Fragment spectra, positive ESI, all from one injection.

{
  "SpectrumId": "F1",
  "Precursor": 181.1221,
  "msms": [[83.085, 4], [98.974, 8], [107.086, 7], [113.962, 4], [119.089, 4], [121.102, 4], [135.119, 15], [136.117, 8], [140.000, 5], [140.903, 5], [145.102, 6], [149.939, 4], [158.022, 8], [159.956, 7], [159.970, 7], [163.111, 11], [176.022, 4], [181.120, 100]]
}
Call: Ion C11H17O2+, likely [M+H]+ of C11H16O2; structure open. Observed at 175 s.

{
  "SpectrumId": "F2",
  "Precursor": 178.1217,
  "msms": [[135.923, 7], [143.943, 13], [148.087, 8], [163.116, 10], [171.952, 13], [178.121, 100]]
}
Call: Ion formula probably C11H16NO+. A better scan would help confirm this. Observed at 186 s.

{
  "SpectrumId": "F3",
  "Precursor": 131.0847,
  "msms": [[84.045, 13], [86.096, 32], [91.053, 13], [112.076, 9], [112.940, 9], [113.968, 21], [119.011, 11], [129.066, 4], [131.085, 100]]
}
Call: Not annotated. Observed at 160 s.

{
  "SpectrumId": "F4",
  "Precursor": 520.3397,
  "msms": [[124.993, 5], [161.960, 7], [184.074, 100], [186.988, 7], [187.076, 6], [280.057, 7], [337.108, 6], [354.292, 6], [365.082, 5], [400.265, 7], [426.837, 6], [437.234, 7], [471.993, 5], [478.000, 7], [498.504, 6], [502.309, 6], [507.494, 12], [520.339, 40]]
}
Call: Tentatively the lipid LPC 18:2 (C26H50NO7P, [M+H]+). Observed at 238 s.
Peak formulas, by exact mass: 520.339 C26H51NO7P+ (precursor); 280.057 C9H15NO7P+; 184.074 C12H10NO+

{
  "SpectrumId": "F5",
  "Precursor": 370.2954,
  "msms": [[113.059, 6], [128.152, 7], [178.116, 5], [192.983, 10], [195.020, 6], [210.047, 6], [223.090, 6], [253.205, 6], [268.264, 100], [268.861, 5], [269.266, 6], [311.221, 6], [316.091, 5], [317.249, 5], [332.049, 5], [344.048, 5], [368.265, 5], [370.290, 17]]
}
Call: Ion formula probably C21H40NO4+. Observed at 210 s.

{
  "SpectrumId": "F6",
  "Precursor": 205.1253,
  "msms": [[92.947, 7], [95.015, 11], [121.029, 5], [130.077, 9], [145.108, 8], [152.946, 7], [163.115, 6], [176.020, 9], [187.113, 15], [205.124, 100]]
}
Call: Ion C10H21O2S+, likely [M+H]+ of C10H20O2S; structure open. Observed at 157 s.

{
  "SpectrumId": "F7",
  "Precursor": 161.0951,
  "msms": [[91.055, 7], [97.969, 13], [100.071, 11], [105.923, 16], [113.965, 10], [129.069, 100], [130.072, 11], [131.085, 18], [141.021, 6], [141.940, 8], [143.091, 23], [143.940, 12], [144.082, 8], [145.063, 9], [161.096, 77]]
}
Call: Losses from the precursor: CH2O to 131.085, CH4O to 129.069. Small ions: 131.085 C10H11+, 129.069 C10H9+. Observed at 158 s.

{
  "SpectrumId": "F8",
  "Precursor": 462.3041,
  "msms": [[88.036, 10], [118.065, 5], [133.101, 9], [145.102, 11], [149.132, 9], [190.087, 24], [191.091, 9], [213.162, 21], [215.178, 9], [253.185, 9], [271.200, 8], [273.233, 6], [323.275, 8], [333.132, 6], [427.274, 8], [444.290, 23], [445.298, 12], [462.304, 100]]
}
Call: Small ions: 149.132 C11H17+, 133.101 C10H13+, 118.065 C8H8N+. Observed at 193 s.

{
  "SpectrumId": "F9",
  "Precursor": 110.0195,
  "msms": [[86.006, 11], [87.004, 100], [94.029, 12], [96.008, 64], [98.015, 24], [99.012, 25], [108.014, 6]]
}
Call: Likely magnesium adduct ion: MgC2H7O2Na+. A better scan would help confirm this. Observed at 181 s.

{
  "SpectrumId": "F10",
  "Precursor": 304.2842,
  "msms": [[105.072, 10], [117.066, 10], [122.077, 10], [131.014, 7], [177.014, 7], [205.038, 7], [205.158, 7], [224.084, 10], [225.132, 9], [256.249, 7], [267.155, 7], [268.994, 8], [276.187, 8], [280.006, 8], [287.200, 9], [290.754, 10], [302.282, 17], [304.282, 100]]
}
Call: Ion formula probably C17H38NO3+. A better scan would help confirm this. Observed at 201 s.

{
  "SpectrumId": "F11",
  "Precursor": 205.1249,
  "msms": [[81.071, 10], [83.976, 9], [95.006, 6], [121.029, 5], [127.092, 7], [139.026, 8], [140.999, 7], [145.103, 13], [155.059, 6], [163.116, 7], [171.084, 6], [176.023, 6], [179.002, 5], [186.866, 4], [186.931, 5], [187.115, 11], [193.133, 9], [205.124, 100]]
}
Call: Ion formula probably C10H21O2S+. A better scan would help confirm this. Observed at 164 s.

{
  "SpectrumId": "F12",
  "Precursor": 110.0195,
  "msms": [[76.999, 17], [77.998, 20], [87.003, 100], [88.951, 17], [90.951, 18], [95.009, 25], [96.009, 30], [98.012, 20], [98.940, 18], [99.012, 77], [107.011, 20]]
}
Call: Likely magnesium adduct ion: MgC2H7O2Na+. A better scan would help confirm this. Observed at 198 s.

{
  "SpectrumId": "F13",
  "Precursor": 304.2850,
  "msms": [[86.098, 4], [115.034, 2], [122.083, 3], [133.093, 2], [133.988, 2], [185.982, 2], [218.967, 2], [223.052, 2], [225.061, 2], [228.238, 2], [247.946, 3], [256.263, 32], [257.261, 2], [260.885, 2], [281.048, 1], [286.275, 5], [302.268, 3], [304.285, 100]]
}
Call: Tentative formulas, best first: C17H38NO3+ (23% of fragment height). Observed at 199 s.

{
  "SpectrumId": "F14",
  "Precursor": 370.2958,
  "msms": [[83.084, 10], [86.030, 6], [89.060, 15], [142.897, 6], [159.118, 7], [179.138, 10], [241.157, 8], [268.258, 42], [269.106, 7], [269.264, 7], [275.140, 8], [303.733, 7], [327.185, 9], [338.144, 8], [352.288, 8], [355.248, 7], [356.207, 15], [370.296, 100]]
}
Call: Ion formula probably C21H40NO4+. A better scan would help confirm this. Observed at 213 s.

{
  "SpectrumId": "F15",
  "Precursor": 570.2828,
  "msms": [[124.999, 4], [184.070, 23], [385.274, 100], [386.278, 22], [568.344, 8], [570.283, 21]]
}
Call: The ion is C28H45NO9P+. A better scan would help confirm this. Observed at 239 s.

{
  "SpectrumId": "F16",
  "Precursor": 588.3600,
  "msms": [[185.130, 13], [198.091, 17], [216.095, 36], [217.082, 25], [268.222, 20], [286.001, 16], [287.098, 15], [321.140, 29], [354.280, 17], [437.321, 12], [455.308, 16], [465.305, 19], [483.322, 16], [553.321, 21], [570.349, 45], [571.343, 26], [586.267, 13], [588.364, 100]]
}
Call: Losses from the precursor: H2O to 570.349, H2O + NH3 to 553.321. Observed at 204 s.

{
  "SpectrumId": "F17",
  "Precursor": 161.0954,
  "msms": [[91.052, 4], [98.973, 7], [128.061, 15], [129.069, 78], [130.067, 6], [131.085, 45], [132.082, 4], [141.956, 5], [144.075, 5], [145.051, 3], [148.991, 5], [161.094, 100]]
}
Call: Tentative formulas, best first: C11H13O+ (42% of fragment height). Losses from the precursor: CH2O to 131.085, CH4O to 129.069. Small ions: 131.085 C10H11+, 129.069 C10H9+. Observed at 157 s.

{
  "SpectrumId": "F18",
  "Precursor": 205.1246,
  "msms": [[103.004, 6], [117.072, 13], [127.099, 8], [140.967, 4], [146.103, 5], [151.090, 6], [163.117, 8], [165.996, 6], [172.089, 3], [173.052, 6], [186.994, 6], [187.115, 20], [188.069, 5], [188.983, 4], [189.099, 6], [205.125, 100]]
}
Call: Ion formula probably C10H21O2S+. A better scan would help confirm this. Observed at 161 s.

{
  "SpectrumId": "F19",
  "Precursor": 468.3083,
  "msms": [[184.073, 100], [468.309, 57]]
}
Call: The ion is C22H47NO7P+. Likely class: Glycerophospholipids. A better scan would help confirm this. Observed at 209 s.
Peak formulas, by exact mass: 468.309 C22H47NO7P+ (precursor); 184.073 C5H15NO4P+

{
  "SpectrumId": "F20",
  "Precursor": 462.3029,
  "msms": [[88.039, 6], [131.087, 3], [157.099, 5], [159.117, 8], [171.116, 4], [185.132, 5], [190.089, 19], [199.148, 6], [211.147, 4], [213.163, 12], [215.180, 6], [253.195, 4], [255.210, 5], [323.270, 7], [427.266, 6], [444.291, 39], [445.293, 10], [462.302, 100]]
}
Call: Ion formula probably C27H44NO3S+. Observed at 196 s.
Peak formulas, by exact mass: 462.302 C27H44NO3S+ (precursor); 444.291 C27H42NO2S+; 427.266 C27H39O2S+; 255.210 C19H27+; 213.163 C16H21+; 211.147 C16H19+; 199.148 C15H19+; 190.089 C8H16NO2S+; 185.132 C14H17+; 171.116 C13H15+; 159.117 C12H15+; 88.039 C3H6NO2+

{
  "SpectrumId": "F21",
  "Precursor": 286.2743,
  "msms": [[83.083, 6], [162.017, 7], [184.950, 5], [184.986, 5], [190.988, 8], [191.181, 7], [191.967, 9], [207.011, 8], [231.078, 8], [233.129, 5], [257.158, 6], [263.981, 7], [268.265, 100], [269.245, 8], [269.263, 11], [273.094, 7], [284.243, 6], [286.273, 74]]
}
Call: The ion is C17H36NO2+. A better scan would help confirm this. Observed at 203 s.

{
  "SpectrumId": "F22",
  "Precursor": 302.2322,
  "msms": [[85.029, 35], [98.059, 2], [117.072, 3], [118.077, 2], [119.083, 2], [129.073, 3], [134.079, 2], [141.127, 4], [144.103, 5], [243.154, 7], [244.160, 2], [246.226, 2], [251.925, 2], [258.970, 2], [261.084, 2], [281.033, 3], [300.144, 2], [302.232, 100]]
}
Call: Ion formula probably C16H32NO4+. Observed at 162 s.

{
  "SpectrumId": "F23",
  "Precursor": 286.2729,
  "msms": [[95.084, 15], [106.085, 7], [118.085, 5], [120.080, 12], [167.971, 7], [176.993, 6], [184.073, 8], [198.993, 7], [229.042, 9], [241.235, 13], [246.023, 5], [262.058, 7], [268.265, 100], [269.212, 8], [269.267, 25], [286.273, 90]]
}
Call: The ion is C17H36NO2+. A better scan would help confirm this. Observed at 204 s.

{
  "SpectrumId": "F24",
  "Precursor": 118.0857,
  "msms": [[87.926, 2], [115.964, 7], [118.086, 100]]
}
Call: Ion formula probably C5H12NO2+. A better scan would help confirm this. Observed at 220 s.

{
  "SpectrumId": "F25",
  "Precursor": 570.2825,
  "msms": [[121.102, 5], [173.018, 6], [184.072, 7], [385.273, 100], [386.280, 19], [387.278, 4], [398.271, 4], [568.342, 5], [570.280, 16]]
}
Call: Likely the lipid LPS 22:6 (C28H44NO9P, [M+H]+). Observed at 238 s.
Peak formulas, by exact mass: 570.280 C28H45NO9P+ (precursor); 386.280 C21H41NO3P+; 385.273 C25H37O3+; 184.072 C5H15NO4P+

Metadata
Organism or sample type: Mus musculus
MS platform: Bruker impact HD (Q-TOF)
Study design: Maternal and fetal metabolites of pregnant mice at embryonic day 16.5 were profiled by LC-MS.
Time: embryonic day 16.5
Dataset: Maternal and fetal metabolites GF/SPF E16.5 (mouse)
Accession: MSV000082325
